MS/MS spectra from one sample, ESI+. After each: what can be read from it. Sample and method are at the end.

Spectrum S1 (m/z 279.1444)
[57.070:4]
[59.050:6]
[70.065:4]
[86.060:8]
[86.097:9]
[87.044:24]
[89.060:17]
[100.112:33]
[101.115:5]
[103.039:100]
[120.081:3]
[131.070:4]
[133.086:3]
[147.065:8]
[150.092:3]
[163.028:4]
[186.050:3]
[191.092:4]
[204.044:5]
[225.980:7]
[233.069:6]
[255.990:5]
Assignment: Best ion formula, uncertain: C12H23O7+. It comes off at 1.1 min.
Fragment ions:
- 57.070 = C4H9+
- 59.050 = C3H7O+
- 87.044 = C4H7O2+
- 89.060 = C4H9O2+
- 103.039 = C4H7O3+
- 131.070 = C6H11O3+
- 147.065 = C6H11O4+
- 191.092 = C8H15O5+ loss of C4H8O2
Candidates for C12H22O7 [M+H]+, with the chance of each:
- 1,4,7,10,13,16-hexaoxacyclooctadecan-2-one, O=C1COCCOCCOCCOCCOCCO1 0.36
- C1=COCCOCCOOCCOCCOCCO1 (in silico) 0.03
- something else 0.61

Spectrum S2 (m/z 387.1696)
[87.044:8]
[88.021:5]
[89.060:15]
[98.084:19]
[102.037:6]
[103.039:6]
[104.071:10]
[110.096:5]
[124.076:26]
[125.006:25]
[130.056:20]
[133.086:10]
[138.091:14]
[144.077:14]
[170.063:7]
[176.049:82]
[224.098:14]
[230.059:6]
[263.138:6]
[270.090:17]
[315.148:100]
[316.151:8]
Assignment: Low-mass fragments fit 138.091 C8H12NO+, 124.076 C7H10NO+, 110.096 C7H12N+, 104.071 C4H10NO2+, 103.039 C4H7O3+, 89.060 C4H9O2+, 87.044 C4H7O2+. Candidate ion formulas, none certain: C16H27N4O5S+ (score 0.13, explains 96%). It comes off at 1.1 min.

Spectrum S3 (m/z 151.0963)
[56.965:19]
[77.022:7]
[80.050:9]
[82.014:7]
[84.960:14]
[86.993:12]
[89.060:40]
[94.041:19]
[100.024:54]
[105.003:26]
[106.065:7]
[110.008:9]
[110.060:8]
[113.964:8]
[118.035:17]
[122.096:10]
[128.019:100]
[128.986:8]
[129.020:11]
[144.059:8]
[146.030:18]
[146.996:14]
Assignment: Best ion formula, uncertain: C6H15O4+. A better scan would help confirm this. Much of the strong signal is not assigned to this ion. It comes off at 1.1 min.

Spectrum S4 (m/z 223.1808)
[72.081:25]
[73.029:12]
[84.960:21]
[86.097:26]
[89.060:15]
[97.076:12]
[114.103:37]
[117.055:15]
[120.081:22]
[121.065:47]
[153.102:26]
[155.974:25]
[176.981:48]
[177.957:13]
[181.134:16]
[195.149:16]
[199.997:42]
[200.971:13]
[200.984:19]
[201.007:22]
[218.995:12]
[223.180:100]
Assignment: Neutral losses: C2H4 to 195.149, C3H6 to 181.134. Low-mass fragments fit 153.102 C8H13N2O+, 121.065 C8H9O+, 120.081 C8H10N+, 97.076 C5H9N2+, 86.097 C5H12N+, 72.081 C4H10N+. Often a marker: 120.081 (phenylalanine immonium), 86.097 (leucine or isoleucine immonium); isomers are possible. It comes off at 1.1 min.

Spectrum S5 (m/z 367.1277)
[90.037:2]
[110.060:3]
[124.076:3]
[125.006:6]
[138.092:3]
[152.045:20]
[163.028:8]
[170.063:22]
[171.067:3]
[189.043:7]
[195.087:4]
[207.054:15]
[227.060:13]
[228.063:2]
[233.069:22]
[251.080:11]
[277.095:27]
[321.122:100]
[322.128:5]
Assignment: Neutral losses: CH2O2 to 321.122. Candidate ion formulas, none certain: C12H23N4O7S+ (score 0.50, explains 91%). The first would be C12H22N4O7S as [M+H]+. Assuming C12H23N4O7S+: assigned ions: 321.122 C11H21N4O5S+, 277.095 C9H17N4O4S+, 251.080 C7H15N4O4S+, 233.069 C7H13N4O3S+, 207.054 C5H11N4O3S+, 189.043 C5H9N4O2S+, 170.063 C8H12NOS+, 152.045 C6H6N3O2+, 125.006 C6H5OS+. It comes off at 1.0 min.

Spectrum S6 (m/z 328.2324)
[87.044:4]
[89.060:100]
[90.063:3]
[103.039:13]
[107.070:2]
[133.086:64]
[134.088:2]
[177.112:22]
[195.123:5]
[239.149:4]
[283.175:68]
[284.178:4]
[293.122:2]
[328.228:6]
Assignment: Ion C14H34NO7+, likely [M+NH4]+ of C14H30O7; structure open. Likely class: Organooxygen compounds. It comes off at 1.0 min.
Fragment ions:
- 87.044 = C4H7O2+
- 89.060 = C4H9O2+
- 103.039 = C4H7O3+
- 177.112 = C8H17O4+
- 195.123 = C8H19O5+
- 239.149 = C10H23O6+ loss of C4H11NO
- 283.175 = C12H27O7+ loss of C2H7N
Candidates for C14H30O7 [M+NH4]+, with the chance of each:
- CCOCCOCCOCCOCCOCCOCCO 0.55
- something else 0.45

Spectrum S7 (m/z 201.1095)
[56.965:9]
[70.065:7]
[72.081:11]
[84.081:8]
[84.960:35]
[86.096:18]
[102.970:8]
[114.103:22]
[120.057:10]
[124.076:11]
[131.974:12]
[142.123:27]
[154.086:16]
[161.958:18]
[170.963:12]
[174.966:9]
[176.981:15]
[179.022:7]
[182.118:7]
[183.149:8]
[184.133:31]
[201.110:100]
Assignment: Low-mass fragments fit 154.086 C8H12NO2+, 124.076 C7H10NO+, 84.081 C5H10N+, 72.081 C4H10N+, 70.065 C4H8N+. Often a marker: 84.081 (lysine or pipecolate immonium), 70.065 (proline immonium); isomers are possible. It comes off at 1.0 min.

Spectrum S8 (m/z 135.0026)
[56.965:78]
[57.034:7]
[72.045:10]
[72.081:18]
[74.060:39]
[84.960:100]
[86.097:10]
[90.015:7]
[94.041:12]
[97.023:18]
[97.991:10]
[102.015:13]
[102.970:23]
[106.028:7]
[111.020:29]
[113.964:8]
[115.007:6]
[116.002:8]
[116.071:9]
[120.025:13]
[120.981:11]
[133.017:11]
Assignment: No confident match or formula. It comes off at 1.0 min.

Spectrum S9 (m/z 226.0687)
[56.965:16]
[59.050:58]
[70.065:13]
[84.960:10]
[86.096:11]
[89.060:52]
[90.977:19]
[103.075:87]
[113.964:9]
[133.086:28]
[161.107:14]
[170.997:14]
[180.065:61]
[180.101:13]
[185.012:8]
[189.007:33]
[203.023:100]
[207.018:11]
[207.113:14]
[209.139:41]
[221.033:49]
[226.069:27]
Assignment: Best ion formula, uncertain: C8H13NNaO5+. Another ion of the same compound would help confirm this. It comes off at 1.1 min.

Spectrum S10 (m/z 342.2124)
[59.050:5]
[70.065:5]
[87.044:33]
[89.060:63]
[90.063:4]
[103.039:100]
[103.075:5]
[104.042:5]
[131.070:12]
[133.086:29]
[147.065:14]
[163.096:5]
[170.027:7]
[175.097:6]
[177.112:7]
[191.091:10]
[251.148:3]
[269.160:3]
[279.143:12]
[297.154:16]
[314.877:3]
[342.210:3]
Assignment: [M+NH4]+ of C14H28O8; a weak lead is CCOC(=O)COCCOCCOCCOCCOCCO or something close to it. It comes off at 1.2 min.
Fragment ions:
- 59.050 = C3H7O+
- 87.044 = C4H7O2+
- 89.060 = C4H9O2+
- 103.039 = C4H7O3+
- 103.075 = C5H11O2+
- 131.070 = C6H11O3+
- 147.065 = C6H11O4+
- 163.096 = C7H15O4+
- 175.097 = C8H15O4+
- 177.112 = C8H17O4+
- 279.143 = C12H23O7+ loss of C2H9NO
- 297.154 = C12H25O8+ loss of C2H7N
- 342.210 = precursor
Candidates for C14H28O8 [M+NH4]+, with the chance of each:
- CCOC(=O)COCCOCCOCCOCCOCCO 0.42
- something else 0.58

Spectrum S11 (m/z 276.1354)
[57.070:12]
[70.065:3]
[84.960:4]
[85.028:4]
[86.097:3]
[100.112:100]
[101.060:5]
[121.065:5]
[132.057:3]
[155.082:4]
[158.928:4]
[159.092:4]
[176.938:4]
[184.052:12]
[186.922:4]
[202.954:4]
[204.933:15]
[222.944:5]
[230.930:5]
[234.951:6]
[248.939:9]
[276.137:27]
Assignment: Low-mass fragments fit 121.065 C8H9O+, 100.112 C6H14N+, 57.070 C4H9+. Candidate ion formulas, none certain: C12H23NO4P+ (score 0.31, explains 43%). It comes off at 1.2 min.

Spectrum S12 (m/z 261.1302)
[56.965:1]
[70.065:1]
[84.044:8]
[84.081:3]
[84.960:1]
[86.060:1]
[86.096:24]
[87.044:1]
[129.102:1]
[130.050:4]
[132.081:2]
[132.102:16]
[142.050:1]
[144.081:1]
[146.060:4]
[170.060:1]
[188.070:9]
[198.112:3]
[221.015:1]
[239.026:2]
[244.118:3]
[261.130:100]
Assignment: Low-mass fragments fit 132.102 C6H14NO2+. It comes off at 1.1 min.

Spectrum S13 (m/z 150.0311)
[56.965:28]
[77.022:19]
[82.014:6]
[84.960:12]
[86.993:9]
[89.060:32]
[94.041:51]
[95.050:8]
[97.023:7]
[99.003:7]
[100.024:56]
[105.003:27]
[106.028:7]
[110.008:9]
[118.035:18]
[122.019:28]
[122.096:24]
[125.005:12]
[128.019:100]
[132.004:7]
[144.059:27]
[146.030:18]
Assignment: Low-mass fragments fit 95.050 C6H7O+, 89.060 C4H9O2+. Often a marker: 89.060 (polyethylene glycol unit); isomers are possible. It comes off at 1.1 min.

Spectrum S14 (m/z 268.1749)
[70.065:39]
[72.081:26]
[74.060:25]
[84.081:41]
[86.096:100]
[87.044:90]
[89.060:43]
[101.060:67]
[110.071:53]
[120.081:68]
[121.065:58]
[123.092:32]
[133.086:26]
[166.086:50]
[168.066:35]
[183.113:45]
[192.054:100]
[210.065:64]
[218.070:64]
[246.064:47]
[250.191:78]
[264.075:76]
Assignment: Best ion formula, uncertain: C11H26NO6+. This spectrum alone may not be enough to confirm it. It comes off at 1.0 min.

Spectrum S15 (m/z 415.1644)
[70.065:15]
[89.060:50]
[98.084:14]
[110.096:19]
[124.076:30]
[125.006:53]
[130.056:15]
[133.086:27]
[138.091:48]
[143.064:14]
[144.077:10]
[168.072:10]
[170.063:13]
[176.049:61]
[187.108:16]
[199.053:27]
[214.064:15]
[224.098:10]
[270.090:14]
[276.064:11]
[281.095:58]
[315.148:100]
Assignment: Ion C17H27N4O6S+, likely [M+H]+ of C17H26N4O6S; structure open. It comes off at 1.1 min.
Fragment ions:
- 70.065 = C4H8N+
- 89.060 = C4H9O2+
- 110.096 = C7H12N+
- 124.076 = C7H10NO+
- 125.006 = C6H5OS+
- 138.091 = C8H12NO+
- 143.064 = C6H11N2S+
- 144.077 = C5H10N3O2+
- 168.072 = C8H12N2S+•
- 170.063 = C8H12NOS+
- 187.108 = C8H15N2O3+
- 224.098 = C11H16N2OS+•
- 270.090 = C11H16N3O3S+
- 276.064 = C9H14N3O5S+
- 281.095 = C13H17N2O3S+
- 315.148 = C13H23N4O3S+

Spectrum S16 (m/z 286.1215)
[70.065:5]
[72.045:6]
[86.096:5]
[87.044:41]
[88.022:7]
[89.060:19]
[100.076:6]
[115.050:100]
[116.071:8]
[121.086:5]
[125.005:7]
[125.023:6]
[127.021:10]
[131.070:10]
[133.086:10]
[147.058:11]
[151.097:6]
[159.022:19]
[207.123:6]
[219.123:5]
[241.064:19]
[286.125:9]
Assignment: Neutral losses: C2H7N to 241.064. Candidate ion formulas, none certain: C12H20N3O3S+ (score 0.62, explains 93%). The first would be C12H19N3O3S as [M+H]+. Assuming C12H20N3O3S+: assigned ions: 241.064 C10H13N2O3S+, 159.022 C5H7N2O2S+, 147.058 C5H11N2OS+, 131.070 C6H11O3+, 127.021 C6H7OS+, 125.023 C6H5O3+, 125.005 C6H5OS+, 121.086 C5H13O3+, 116.071 C5H10NO2+, 115.050 C4H7N2O2+, 100.076 C5H10NO+, 88.022 C3H6NS+, 87.044 C4H7O2+, 86.096 C5H12N+, 72.045 C3H6NO+, 70.065 C4H8N+. It comes off at 1.0 min.

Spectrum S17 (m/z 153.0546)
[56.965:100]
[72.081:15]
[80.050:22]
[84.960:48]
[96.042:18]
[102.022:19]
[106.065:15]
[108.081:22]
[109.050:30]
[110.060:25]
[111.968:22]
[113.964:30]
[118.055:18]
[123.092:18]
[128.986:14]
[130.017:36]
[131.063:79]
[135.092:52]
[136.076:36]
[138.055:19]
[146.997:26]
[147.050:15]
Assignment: Best ion formula, uncertain: C8H9O3+. Much of the strong signal is not assigned to this ion. It comes off at 1.1 min.

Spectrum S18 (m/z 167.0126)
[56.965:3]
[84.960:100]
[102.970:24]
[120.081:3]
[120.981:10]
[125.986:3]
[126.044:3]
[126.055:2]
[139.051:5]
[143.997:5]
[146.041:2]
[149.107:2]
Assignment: Likely inorganic or metal-containing ion. It comes off at 1.2 min.

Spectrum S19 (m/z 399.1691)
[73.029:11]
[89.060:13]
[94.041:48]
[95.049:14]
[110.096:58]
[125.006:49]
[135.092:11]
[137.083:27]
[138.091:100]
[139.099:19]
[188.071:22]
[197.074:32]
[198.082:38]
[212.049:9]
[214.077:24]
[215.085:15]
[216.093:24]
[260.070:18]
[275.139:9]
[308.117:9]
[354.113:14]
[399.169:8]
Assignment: Neutral losses: C2H7N to 354.113. Low-mass fragments fit 138.091 C8H12NO+, 135.092 C8H11N2+, 110.096 C7H12N+, 95.049 C6H7O+, 89.060 C4H9O2+, 73.029 C3H5O2+. Candidate ion formulas, none certain: C17H27N4O5S+ (score 0.13, explains 100%). It comes off at 1.0 min.

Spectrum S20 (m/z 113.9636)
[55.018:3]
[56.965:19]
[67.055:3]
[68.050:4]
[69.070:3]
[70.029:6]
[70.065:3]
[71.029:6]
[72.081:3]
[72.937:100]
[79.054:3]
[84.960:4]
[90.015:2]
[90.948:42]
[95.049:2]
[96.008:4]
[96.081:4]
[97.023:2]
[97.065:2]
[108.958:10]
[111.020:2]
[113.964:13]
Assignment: Reads as iron adduct ion (FeC2H4NO+). It comes off at 1.0 min.

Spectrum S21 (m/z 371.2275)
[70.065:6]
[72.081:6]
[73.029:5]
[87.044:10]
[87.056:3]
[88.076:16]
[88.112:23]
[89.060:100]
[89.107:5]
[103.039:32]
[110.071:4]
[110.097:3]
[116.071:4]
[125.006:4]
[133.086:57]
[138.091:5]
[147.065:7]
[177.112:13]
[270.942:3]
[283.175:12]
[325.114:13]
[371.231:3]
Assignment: [M+H]+ of C16H34O9, probably Octaethylene glycol, OCCOCCOCCOCCOCCOCCOCCOCCO. It comes off at 1.1 min.
Fragment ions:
- 73.029 = C3H5O2+
- 87.044 = C4H7O2+
- 89.060 = C4H9O2+ (piece *CCOCCO)
- 103.039 = C4H7O3+
- 147.065 = C6H11O4+
- 177.112 = C8H17O4+ (piece *CCOCCOCCOCCO)
- 283.175 = C12H27O7+ (piece *OCCOCCOCCOCCOCCOCCO)
- 371.231 = precursor
Candidates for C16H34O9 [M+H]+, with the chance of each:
- Octaethylene glycol, OCCOCCOCCOCCOCCOCCOCCOCCO 0.81
- something else 0.19

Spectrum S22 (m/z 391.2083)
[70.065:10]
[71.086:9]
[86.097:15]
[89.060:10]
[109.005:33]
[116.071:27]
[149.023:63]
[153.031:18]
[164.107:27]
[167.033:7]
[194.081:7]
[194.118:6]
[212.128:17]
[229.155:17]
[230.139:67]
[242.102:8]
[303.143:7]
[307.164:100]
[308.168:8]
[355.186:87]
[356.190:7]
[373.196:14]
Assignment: Ion C17H31N2O8+, likely [M+H]+ of C17H30N2O8; structure open. A better scan would help confirm this. It comes off at 1.0 min.
Fragment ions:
- 70.065 = C4H8N+
- 71.086 = C5H11+
- 86.097 = C5H12N+
- 89.060 = C4H9O2+
- 116.071 = C5H10NO2+
- 149.023 = C8H5O3+
- 164.107 = C10H14NO+
- 167.033 = C8H7O4+
- 194.081 = C10H12NO3+
- 194.118 = C11H16NO2+
- 212.128 = C11H18NO3+
- 229.155 = C11H21N2O3+
- 230.139 = C11H20NO4+
- 242.102 = C11H16NO5+
- 303.143 = C14H23O7+ loss of C3H8N2O
- 307.164 = C16H23N2O4+ loss of CH8O4
- 355.186 = C17H27N2O6+ loss of 2 H2O
- 373.196 = C17H29N2O7+ loss of H2O
Candidates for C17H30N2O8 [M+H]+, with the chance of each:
- CC(C)CC(NCC(=O)C(O)C(O)C(O)CO)C(=O)N1CCCC1C(=O)O (in silico) 0.12
- something else 0.88

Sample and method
Species: Homo sapiens
MS platform: Q Exactive
Study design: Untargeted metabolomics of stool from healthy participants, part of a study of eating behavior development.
Material: stool
Extract: ethanol-water (9:1)
Method: C18 RP-UHPLC, Q Exactive, positive mode
Clinical group: healthy
Data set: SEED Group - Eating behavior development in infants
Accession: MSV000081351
